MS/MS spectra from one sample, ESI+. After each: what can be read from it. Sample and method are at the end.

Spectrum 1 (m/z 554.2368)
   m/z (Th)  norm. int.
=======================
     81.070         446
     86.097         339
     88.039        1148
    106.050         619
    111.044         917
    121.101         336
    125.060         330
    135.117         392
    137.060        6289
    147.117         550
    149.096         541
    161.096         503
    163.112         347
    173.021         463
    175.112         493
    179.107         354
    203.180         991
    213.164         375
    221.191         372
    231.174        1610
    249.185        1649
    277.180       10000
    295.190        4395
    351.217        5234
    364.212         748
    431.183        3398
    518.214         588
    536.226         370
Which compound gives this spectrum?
Tentative formulas, best first: C23H41NO12P+ 0.74; C28H37NNaO9+ 0.12. The first would be C23H40NO12P as [M+H]+. If C23H41NO12P+: assigned ions: 518.214 C23H37NO10P+, 431.183 C20H32O8P+, 364.212 C20H30NO5+, 351.217 C20H31O5+, 295.190 C17H27O4+, 277.180 C17H25O3+, 249.185 C16H25O2+, 231.174 C16H23O+, 203.180 C15H23+, 175.112 C12H15O+, 173.021 C3H10O6P+, 161.096 C11H13O+, 149.096 C10H13O+, 147.117 C11H15+, 137.060 C8H9O2+, 111.044 C6H7O2+, 106.050 C3H8NO3+, 88.039 C3H6NO2+, 81.070 C6H9+. RT 393 s.

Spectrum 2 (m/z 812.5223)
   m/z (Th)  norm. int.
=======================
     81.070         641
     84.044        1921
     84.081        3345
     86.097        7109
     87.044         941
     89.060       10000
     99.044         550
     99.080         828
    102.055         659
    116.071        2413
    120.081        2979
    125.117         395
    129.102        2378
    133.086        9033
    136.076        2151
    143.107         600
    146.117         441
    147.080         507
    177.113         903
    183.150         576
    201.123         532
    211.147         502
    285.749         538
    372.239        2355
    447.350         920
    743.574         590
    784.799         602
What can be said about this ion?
Tentative composition C36H78NO18+. RT 360 s.
Peak formulas, by exact mass: 81.070: C6H9+; 87.044: C4H7O2+; 89.060: C4H9O2+; 99.044: C5H7O2+; 99.080: C6H11O+; 133.086: C6H13O3+; 143.107: C8H15O2+; 147.080: C10H11O+; 177.113: C8H17O4+; 372.239: C19H34NO6+

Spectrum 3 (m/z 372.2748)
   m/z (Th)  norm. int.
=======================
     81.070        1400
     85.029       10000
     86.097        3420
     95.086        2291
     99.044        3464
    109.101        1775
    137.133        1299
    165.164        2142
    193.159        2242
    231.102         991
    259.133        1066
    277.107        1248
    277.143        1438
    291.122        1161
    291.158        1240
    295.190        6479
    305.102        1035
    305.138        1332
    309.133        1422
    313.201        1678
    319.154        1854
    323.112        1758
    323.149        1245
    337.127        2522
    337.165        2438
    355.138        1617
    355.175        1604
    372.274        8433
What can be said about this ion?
A weak lead: CAR 13:1;O, C20H37NO5, [M+H]+. RT 370 s.
Peak formulas, by exact mass: 81.070: C6H9+; 85.029: C4H5O2+; 86.097: C5H12N+; 95.086: C7H11+; 99.044: C5H7O2+; 109.101: C8H13+; 137.133: C10H17+; 165.164: C12H21+; 193.159: C13H21O+ loss of C7H17NO4; 295.190: C17H27O4+ loss of C3H11NO; 313.201: C17H29O5+ loss of C3H9N; 372.274: C20H38NO5+ (precursor)

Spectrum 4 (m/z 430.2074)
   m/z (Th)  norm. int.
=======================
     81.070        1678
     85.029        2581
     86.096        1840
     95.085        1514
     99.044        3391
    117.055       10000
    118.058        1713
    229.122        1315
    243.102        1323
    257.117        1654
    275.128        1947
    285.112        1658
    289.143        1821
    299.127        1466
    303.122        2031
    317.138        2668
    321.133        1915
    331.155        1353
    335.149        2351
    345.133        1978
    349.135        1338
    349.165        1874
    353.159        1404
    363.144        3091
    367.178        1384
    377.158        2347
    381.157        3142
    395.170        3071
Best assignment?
Ion C20H32NO9+, likely [M+NH4]+ of C20H28O9; structure open. RT 382 s.
Peak formulas, by exact mass: 81.070: C6H9+; 85.029: C4H5O2+; 95.085: C7H11+; 99.044: C5H7O2+; 117.055: C5H9O3+; 229.122: C15H17O2+; 285.112: C17H17O4+ loss of C3H15NO5; 289.143: C17H21O4+ loss of C3H11NO5; 299.127: C18H19O4+ loss of C2H13NO5; 303.122: C17H19O5+ loss of C3H13NO4; 317.138: C18H21O5+ loss of C2H11NO4; 321.133: C17H21O6+ loss of C3H11NO3; 331.155: C19H23O5+ loss of CH9NO4; 335.149: C18H23O6+ loss of C2H9NO3; 345.133: C19H21O6+ loss of CH11NO3; 349.165: C19H25O6+ loss of CH7NO3; 353.159: C18H25O7+ loss of C2H7NO2; 363.144: C19H23O7+ loss of CH9NO2; 377.158: C20H25O7+ loss of 2 H2O + NH3; 395.170: C20H27O8+ loss of H2O + NH3

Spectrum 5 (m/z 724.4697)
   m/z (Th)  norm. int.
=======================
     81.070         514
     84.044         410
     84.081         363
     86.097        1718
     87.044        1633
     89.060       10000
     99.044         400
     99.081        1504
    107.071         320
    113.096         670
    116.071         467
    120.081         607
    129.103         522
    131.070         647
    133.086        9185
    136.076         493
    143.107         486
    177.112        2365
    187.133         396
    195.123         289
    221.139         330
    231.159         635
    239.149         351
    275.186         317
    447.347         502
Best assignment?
Tentative composition C32H70NO16+. RT 348 s.
Peak formulas, by exact mass: 81.070: C6H9+; 87.044: C4H7O2+; 89.060: C4H9O2+; 99.044: C5H7O2+; 99.081: C6H11O+; 113.096: C7H13O+; 131.070: C6H11O3+; 133.086: C6H13O3+; 143.107: C8H15O2+; 177.112: C8H17O4+; 231.159: C12H23O4+
Candidates for C32H66O16 [M+NH4]+, with the chance of each: OCCOCCOCCOCCOCCOCCOCCOCCCCOCCOCCOCCOCCOCCOCCOCCO (in silico): 0.11; CCOCCOCCOCCOCCOCCOCCOCCOCCOCCOCCOCCOCCOCCOCCOCCO: 0.04; other: 0.85

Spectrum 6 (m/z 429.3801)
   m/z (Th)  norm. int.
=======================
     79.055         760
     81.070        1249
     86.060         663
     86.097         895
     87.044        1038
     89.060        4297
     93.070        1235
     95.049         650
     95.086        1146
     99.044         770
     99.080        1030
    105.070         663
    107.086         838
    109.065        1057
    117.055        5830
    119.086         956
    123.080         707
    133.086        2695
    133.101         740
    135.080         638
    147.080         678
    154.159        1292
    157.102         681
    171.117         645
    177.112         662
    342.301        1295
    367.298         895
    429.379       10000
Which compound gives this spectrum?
By mass alone: 171.117 C13H15+, 157.102 C12H13+, 154.159 C10H20N+, 135.080 C9H11O+, 133.101 C10H13+, 133.086 C6H13O3+, 123.080 C8H11O+, 119.086 C9H11+, 117.055 C5H9O3+, 109.065 C7H9O+, 107.086 C8H11+, 105.070 C8H9+, 99.080 C6H11O+, 99.044 C5H7O2+, 95.086 C7H11+, 95.049 C6H7O+, 93.070 C7H9+, 89.060 C4H9O2+, 87.044 C4H7O2+, 86.097 C5H12N+, 86.060 C4H8NO+, 81.070 C6H9+, 79.055 C6H7+. RT 399 s.

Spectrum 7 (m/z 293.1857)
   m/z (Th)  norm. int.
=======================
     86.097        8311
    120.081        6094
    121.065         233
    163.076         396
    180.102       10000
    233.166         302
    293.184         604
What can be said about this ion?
Likely COC(=O)C(Cc1ccccc1)NC(=O)C(N)CC(C)C or a close isomer (C16H24N2O3, [M+H]+). RT 344 s.
Peak formulas, by exact mass: 86.097: C5H12N+; 120.081: C8H10N+ loss of C8H15NO3; 180.102: C10H14NO2+ loss of C6H11NO; 293.184: C16H25N2O3+ (precursor)
Candidates for C16H24N2O3 [M+H]+, with the chance of each: COC(=O)C(Cc1ccccc1)NC(=O)C(N)CC(C)C: 0.70; other: 0.30

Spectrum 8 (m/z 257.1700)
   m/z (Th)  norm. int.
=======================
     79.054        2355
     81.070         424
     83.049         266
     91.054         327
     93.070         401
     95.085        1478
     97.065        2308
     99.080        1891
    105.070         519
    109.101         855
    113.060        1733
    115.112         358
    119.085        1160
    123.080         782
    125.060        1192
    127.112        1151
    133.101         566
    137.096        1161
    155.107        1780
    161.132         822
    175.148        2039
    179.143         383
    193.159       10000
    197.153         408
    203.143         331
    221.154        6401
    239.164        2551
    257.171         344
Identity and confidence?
By mass alone: 137.096 C9H13O+, 127.112 C8H15O+, 123.080 C8H11O+, 109.101 C8H13+, 99.080 C6H11O+, 97.065 C6H9O+, 95.085 C7H11+, 79.054 C6H7+. RT 429 s.

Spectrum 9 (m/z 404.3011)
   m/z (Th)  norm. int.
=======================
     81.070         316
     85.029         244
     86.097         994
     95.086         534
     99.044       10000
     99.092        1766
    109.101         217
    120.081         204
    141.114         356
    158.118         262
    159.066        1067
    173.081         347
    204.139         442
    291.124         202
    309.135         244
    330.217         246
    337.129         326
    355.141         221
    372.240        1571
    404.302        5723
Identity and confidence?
By mass alone: 159.066 C7H11O4+, 99.092 C5H11N2+, 99.044 C5H7O2+, 95.086 C7H11+, 86.097 C5H12N+. Tentative formulas, best first: C21H42NO6+ 0.39. RT 357 s.

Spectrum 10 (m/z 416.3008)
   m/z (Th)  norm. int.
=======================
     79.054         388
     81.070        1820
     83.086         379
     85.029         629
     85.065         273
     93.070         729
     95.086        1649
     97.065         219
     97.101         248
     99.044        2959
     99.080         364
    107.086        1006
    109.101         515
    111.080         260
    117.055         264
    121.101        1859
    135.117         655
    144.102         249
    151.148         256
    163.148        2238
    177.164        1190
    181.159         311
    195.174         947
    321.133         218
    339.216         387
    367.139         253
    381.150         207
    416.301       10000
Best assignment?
Tentative composition C22H42NO6+. RT 396 s.
Peak formulas, by exact mass: 79.054: C6H7+; 81.070: C6H9+; 83.086: C6H11+; 85.029: C4H5O2+; 85.065: C5H9O+; 93.070: C7H9+; 95.086: C7H11+; 97.065: C6H9O+; 97.101: C7H13+; 99.044: C5H7O2+; 99.080: C6H11O+; 107.086: C8H11+; 109.101: C8H13+; 111.080: C7H11O+; 117.055: C5H9O3+; 121.101: C9H13+; 135.117: C10H15+; 151.148: C11H19+; 163.148: C12H19+; 177.164: C13H21+; 181.159: C12H21O+; 195.174: C13H23O+; 339.216: C19H31O5+ loss of C3H11NO; 416.301: C22H42NO6+ (precursor)

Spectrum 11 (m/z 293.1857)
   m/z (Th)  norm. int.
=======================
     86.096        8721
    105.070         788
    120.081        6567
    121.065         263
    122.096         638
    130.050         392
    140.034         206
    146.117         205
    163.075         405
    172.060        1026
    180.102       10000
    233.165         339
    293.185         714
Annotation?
[M+H]+ of C16H24N2O3; a weak lead is COC(=O)C(Cc1ccccc1)NC(=O)C(N)CC(C)C or something close to it. Class: Carboxylic acids and derivatives. RT 321 s.
Peak formulas, by exact mass: 86.096: C5H12N+; 105.070: C8H9+ loss of C8H16N2O3; 120.081: C8H10N+ loss of C8H15NO3; 122.096: C8H12N+ loss of C8H13NO3; 163.075: C10H11O2+ loss of C6H14N2O; 180.102: C10H14NO2+ loss of C6H11NO; 293.185: C16H25N2O3+ (precursor)
Candidates for C16H24N2O3 [M+H]+, with the chance of each: COC(=O)C(Cc1ccccc1)NC(=O)C(N)CC(C)C: 0.27; other: 0.73

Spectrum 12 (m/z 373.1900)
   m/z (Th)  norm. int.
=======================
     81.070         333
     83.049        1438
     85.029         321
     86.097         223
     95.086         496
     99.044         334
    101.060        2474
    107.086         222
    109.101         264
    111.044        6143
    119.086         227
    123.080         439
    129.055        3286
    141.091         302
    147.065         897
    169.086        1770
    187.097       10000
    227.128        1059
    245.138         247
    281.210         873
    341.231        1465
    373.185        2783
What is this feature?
The ion at 187.097 would be the monomer if this is a proton-bound dimer. By mass alone: 147.065 C6H11O4+, 129.055 C6H9O3+, 111.044 C6H7O2+, 101.060 C5H9O2+, 83.049 C5H7O+. Tentative formulas, best first: C16H29N4O4S+ 0.22. RT 409 s.

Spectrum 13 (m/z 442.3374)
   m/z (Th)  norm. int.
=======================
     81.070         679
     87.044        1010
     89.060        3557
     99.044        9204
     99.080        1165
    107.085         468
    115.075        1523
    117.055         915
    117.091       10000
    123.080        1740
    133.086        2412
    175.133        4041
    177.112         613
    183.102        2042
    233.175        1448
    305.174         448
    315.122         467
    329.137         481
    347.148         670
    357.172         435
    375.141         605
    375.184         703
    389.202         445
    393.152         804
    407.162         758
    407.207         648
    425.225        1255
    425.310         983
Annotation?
[M+NH4]+ of C21H44O8; a weak lead is PPG (7), CC(O)COC(C)COC(C)COC(C)COC(C)COC(C)COC(C)CO or something close to it. RT 426 s.
Peak formulas, by exact mass: 81.070: C6H9+; 87.044: C4H7O2+; 89.060: C4H9O2+; 99.044: C5H7O2+; 99.080: C6H11O+; 107.085: C8H11+; 115.075: C6H11O2+; 117.055: C5H9O3+; 117.091: C6H13O2+; 123.080: C8H11O+; 133.086: C6H13O3+; 175.133: C9H19O3+; 177.112: C8H17O4+; 183.102: C10H15O3+; 233.175: C12H25O4+; 425.310: C21H45O8+ loss of NH3
Candidates for C21H44O8 [M+NH4]+, with the chance of each: PPG (7), CC(O)COC(C)COC(C)COC(C)COC(C)COC(C)COC(C)CO: 0.08; OCCCOCCCOCCCOCCCOCCCOCCCOCCCO: 0.03; other: 0.89

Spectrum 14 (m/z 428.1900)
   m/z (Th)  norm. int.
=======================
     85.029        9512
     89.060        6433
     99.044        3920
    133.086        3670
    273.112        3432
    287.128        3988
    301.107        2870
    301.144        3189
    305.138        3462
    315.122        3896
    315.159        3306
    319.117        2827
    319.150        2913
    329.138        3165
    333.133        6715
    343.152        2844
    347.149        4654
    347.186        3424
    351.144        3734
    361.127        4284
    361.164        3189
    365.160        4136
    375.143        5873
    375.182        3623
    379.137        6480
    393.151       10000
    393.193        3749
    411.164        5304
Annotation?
Ion formula C20H30NO9+; adduct and structure open. RT 376 s.
Peak formulas, by exact mass: 85.029: C4H5O2+; 89.060: C4H9O2+; 99.044: C5H7O2+; 133.086: C6H13O3+; 287.128: C17H19O4+ loss of C3H11NO5; 301.107: C17H17O5+ loss of C3H13NO4; 301.144: C18H21O4+ loss of C2H9NO5; 305.138: C17H21O5+ loss of C3H9NO4; 315.122: C18H19O5+ loss of C2H11NO4; 315.159: C19H23O4+ loss of CH7NO5; 319.117: C17H19O6+ loss of C3H11NO3; 329.138: C19H21O5+ loss of CH9NO4; 333.133: C18H21O6+ loss of C2H9NO3; 347.149: C19H23O6+ loss of CH7NO3; 351.144: C18H23O7+ loss of C2H7NO2; 361.127: C19H21O7+ loss of CH9NO2; 365.160: C19H25O7+ loss of CH5NO2; 375.143: C20H23O7+ loss of 2 H2O + NH3; 379.137: C19H23O8+ loss of CH7NO; 411.164: C20H27O9+ loss of NH3

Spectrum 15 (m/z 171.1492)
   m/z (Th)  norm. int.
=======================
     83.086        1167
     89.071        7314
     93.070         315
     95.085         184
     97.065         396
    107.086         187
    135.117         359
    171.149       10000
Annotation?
Ion C9H19N2O+, likely [M+H]+ of C9H18N2O; structure open. RT 336 s.
Peak formulas, by exact mass: 83.086: C6H11+ loss of C3H8N2O; 89.071: C3H9N2O+ loss of C6H10; 93.070: C7H9+ loss of C2H10N2O; 97.065: C6H9O+ loss of C3H10N2; 171.149: C9H19N2O+ (precursor)
Candidates for C9H18N2O [M+H]+, with the chance of each: 3-Cyclohexyl-1,1-dimethylurea, CN(C)C(=O)NC1CCCCC1: 0.14; 1-Cyclohexyl-3-ethylurea, CCNC(=O)NC1CCCCC1: 0.05; other: 0.81

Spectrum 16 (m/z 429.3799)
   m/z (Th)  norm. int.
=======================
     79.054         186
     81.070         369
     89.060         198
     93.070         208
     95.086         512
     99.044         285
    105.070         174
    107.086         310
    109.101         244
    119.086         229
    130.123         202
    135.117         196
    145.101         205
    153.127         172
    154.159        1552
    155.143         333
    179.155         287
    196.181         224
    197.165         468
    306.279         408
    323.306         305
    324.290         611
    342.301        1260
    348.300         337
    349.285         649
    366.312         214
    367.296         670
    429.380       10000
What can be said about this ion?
By mass alone: 155.143 C10H19O+, 154.159 C10H20N+, 153.127 C10H17O+, 145.101 C11H13+, 135.117 C10H15+, 130.123 C7H16NO+, 119.086 C9H11+, 109.101 C8H13+, 107.086 C8H11+, 105.070 C8H9+, 99.044 C5H7O2+, 95.086 C7H11+, 93.070 C7H9+, 89.060 C4H9O2+, 81.070 C6H9+, 79.054 C6H7+. Tentative formulas, best first: C23H49N4O3+ 0.14. RT 412 s.

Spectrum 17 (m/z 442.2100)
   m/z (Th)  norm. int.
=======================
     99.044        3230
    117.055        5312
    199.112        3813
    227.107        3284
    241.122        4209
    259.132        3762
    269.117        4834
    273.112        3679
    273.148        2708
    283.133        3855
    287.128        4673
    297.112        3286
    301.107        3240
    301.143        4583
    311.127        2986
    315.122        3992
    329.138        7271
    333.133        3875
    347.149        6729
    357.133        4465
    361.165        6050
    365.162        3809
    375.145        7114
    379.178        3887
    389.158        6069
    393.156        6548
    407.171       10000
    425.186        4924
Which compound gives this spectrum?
By mass alone: 117.055 C5H9O3+, 99.044 C5H7O2+. RT 380 s.

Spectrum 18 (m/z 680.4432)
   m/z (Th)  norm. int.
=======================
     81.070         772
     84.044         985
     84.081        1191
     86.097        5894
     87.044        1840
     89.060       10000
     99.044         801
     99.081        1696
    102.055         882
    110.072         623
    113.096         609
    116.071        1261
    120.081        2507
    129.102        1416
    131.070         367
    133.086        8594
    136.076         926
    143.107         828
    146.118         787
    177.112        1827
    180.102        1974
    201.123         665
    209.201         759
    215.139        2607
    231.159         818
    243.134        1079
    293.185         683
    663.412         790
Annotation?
Tentative composition C30H66NO15+. Class: Organooxygen compounds. This scan alone may not settle the call. RT 342 s.
Peak formulas, by exact mass: 81.070: C6H9+; 87.044: C4H7O2+; 89.060: C4H9O2+; 99.044: C5H7O2+; 99.081: C6H11O+; 113.096: C7H13O+; 133.086: C6H13O3+; 143.107: C8H15O2+; 177.112: C8H17O4+; 180.102: C10H14NO2+; 231.159: C12H23O4+

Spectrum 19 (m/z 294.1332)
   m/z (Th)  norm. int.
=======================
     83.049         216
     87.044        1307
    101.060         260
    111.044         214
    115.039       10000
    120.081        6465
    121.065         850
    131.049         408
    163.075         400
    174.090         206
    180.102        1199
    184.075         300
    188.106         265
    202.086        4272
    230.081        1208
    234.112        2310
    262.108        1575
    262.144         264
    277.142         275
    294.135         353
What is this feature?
[M+H]+ of C15H19NO5, probably COC(=O)CCC(=O)NC(Cc1ccccc1)C(=O)OC. Class: Carboxylic acids and derivatives. RT 405 s.
Peak formulas, by exact mass: 87.044: C4H7O2+; 115.039: C5H7O3+ loss of C10H13NO2; 120.081: C8H10N+ phenylalanine immonium; 121.065: C8H9O+ loss of C7H11NO4; 131.049: C9H7O+ loss of C6H13NO4; 163.075: C10H11O2+ loss of C5H9NO3; 180.102: C10H14NO2+ loss of C5H6O3; 202.086: C12H12NO2+ loss of C3H8O3; 230.081: C13H12NO3+ loss of C2H8O2; 234.112: C13H16NO3+ loss of C2H4O2; 262.108: C14H16NO4+ loss of CH4O; 294.135: C15H20NO5+ (precursor)
Candidates for C15H19NO5 [M+H]+, with the chance of each: COC(=O)CCC(=O)NC(Cc1ccccc1)C(=O)OC: 0.74; other: 0.26

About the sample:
Source given for the study: environmental samples
Instrument: Q Exactive
Run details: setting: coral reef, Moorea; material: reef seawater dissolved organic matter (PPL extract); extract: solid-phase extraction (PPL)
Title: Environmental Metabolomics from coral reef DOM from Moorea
